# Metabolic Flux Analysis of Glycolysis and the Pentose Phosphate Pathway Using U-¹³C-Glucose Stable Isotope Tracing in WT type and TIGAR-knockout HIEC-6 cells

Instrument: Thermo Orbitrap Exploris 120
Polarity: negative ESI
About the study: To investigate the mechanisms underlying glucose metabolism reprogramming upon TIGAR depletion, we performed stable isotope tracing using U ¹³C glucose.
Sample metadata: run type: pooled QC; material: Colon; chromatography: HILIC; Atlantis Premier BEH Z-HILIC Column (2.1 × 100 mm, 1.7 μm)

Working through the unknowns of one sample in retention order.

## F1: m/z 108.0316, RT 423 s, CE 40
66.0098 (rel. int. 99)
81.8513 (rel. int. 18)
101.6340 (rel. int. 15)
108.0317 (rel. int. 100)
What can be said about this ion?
C3H2N5-; most likely C3H3N5 as [M-H]-. No structure assigned. This scan alone may not settle the call.
Possible structures for C3H3N5 [M-H]- (probability): 1,2-dicyanoguanidine, N#CN=C(N)NC#N, p=45%; 2,4,6,7-tetrazabicyclo[3.1.1]hepta-1,4-dien-3-imine, N=c1nc2[nH]c(n1)[nH]2, p=10%; not listed, p=45%

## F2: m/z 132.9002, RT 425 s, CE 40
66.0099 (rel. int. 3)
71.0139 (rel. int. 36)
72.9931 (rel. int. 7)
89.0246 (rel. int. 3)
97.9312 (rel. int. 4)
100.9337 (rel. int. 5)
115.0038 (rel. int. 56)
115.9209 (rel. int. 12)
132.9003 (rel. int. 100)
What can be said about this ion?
No confident formula. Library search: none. The spectrum may be mixed.

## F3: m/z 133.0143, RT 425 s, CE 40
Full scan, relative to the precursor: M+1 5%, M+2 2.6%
71.0139 (rel. int. 60) <C3H3O2- loss of CH2O3>
72.9932 (rel. int. 11) <C2HO3- loss of C2H4O2>
89.0243 (rel. int. 7) <C3H5O3- loss of CO2>
97.9311 (rel. int. 6)
100.9338 (rel. int. 4)
115.0037 (rel. int. 100) <C4H3O4- loss of H2O>
115.9209 (rel. int. 19)
128.8451 (rel. int. 3)
133.0143 (rel. int. 53) <C4H5O5- (precursor)>
Identity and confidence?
Composition C4H5O5-; not identified further. This scan alone may not settle the call.

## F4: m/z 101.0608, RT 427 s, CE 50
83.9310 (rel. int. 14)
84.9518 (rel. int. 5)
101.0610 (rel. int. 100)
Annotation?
Ion formula probably C5H9O2-. The spectrum may be mixed.

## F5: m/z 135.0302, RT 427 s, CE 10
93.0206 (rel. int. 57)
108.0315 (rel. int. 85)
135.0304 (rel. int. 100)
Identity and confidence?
Ion formula probably C4H7O5-. The spectrum may be mixed.

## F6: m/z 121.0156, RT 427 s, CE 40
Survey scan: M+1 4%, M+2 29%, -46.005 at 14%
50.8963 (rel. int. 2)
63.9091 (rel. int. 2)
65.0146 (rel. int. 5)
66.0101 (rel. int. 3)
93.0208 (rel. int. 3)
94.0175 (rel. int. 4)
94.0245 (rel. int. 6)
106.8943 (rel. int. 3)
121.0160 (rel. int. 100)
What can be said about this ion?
Ion formula probably C4HN4O-.

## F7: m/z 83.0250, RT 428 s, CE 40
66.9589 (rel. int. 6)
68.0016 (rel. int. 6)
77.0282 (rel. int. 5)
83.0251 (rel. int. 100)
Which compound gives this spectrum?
C3H3N2O-; most likely C3H4N2O as [M-H]-. No structure assigned. The spectrum may be mixed.

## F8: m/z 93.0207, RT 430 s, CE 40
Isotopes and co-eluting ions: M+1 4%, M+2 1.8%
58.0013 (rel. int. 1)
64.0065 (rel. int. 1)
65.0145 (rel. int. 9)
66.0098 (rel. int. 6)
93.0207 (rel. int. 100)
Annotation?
C3HN4-; most likely C3H2N4 as [M-H]-. No structure assigned.

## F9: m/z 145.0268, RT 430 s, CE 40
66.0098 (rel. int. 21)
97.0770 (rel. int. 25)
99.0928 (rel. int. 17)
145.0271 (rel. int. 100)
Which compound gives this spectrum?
Composition C5HN6-; not identified further. This scan alone may not settle the call. The spectrum may be mixed.

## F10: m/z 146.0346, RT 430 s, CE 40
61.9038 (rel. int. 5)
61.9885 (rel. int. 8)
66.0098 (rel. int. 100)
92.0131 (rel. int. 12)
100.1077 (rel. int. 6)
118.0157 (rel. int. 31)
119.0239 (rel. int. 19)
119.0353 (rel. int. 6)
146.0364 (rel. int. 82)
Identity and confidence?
Ion formula probably C7H4N3O-. The spectrum may be mixed.

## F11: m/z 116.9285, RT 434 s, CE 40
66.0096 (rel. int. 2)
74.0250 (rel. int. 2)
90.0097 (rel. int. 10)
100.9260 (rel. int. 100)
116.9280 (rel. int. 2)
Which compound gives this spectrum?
Reads as inorganic or metal-containing ion. This scan alone may not settle the call.

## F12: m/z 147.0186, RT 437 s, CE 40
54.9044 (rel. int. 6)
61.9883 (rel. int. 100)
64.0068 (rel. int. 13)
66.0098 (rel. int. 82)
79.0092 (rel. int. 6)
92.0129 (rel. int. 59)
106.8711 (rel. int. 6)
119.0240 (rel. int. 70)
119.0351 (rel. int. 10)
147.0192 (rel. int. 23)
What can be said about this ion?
Losses from the precursor: CO to 119.0240. No confident formula. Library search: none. The spectrum may be mixed.

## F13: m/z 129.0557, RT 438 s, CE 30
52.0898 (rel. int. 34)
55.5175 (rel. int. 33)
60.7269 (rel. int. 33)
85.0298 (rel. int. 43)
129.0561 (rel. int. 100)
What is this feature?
Composition C6H9O3-; not identified further. This scan alone may not settle the call.

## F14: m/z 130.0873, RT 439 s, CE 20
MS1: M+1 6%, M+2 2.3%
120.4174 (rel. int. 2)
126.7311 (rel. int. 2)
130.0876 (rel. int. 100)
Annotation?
Ion formula probably C6H12NO2-. This scan alone may not settle the call.

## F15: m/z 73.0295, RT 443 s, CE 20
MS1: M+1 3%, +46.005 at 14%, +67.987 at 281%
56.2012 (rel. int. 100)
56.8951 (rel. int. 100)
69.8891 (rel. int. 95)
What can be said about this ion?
Ion formula probably C3H5O2-. This scan alone may not settle the call. Much of the strong signal is not assigned to this ion.

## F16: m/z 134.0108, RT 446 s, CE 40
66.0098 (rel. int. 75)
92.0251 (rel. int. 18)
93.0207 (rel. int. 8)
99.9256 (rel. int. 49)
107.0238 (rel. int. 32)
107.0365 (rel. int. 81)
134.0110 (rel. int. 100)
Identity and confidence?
No confident formula. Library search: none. The spectrum may be mixed.

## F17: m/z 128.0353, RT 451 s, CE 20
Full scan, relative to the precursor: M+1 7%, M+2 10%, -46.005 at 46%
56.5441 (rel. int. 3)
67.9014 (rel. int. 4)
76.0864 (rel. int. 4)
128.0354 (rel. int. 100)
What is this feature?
Ion formula probably C5H6NO3-. This scan alone may not settle the call.

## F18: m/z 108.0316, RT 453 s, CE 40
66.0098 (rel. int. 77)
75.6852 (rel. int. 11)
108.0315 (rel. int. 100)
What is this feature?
C3H2N5-; most likely C3H3N5 as [M-H]-. No structure assigned. This scan alone may not settle the call.

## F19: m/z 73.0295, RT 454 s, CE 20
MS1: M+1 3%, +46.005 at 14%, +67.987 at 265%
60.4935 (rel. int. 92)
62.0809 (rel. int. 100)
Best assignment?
Ion formula probably C3H5O2-. This scan alone may not settle the call. Much of the strong signal is not assigned to this ion.

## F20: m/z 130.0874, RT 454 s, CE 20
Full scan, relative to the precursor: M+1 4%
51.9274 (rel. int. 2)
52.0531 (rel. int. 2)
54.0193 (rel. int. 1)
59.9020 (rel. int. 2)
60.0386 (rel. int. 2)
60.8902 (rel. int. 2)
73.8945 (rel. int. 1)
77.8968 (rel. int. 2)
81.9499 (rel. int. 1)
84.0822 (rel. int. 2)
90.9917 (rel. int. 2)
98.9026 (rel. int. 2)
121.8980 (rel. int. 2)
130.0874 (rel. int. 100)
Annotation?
Composition C6H12NO2-; not identified further.

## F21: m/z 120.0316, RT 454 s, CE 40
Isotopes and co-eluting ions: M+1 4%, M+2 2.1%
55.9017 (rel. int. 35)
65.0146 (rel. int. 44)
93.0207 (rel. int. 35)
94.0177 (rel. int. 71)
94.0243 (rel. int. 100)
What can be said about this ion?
C4H2N5-; most likely C4H3N5 as [M-H]-. No structure assigned. Much of the strong signal is not assigned to this ion.

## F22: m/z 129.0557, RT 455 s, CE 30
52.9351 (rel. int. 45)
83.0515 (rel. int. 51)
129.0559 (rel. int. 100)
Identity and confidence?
Composition C6H9O3-; not identified further. This scan alone may not settle the call.

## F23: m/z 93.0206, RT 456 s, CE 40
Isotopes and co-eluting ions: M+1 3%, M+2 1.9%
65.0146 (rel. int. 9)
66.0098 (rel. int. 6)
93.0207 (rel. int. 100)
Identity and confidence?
C3HN4-; most likely C3H2N4 as [M-H]-. No structure assigned.

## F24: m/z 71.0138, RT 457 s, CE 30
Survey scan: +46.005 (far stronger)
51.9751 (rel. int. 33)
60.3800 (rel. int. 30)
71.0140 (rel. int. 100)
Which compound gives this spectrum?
Composition C3H3O2-; not identified further. May be an in-source fragment.

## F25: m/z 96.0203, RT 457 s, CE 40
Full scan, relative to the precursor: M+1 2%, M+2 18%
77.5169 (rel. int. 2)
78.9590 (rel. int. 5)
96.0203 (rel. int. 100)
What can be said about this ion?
Composition C3H2N3O-; not identified further. This scan alone may not settle the call.

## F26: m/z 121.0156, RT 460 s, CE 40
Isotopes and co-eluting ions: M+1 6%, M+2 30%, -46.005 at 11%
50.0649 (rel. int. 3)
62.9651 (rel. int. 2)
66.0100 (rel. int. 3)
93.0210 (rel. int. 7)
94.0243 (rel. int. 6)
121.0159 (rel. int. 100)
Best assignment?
Ion formula probably C4HN4O-. This scan alone may not settle the call.

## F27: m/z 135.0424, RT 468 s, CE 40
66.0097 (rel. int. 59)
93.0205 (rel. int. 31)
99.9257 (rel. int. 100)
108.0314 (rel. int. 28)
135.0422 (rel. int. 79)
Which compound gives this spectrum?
C4H3N6-; most likely C4H4N6 as [M-H]-. No structure assigned. The spectrum may be mixed.
Possible structures for C4H4N6 [M-H]- (probability): [1,2,4]triazolo[1,5-a][1,3,5]triazin-7-amine, Nc1ncnc2ncnn12, p=5%; 4,6-diamino-1,3,5-triazine-2-carbonitrile, N#Cc1nc(N)nc(N)n1, p=5%; N=c1nc2nc[nH]nc-2[nH]1 (in silico), p=3%; not listed, p=87%

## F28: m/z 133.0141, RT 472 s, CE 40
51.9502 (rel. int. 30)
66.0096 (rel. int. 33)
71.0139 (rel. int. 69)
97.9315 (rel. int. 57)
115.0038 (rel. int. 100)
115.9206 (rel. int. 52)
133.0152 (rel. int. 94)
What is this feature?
Composition C4H5O5-; not identified further. The spectrum may be mixed.

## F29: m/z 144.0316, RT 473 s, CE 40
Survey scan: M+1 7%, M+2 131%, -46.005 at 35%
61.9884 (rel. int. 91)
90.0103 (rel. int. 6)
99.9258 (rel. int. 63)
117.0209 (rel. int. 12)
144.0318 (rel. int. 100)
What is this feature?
Ion formula probably C6H2N5-. Much of the strong signal is not assigned to this ion.
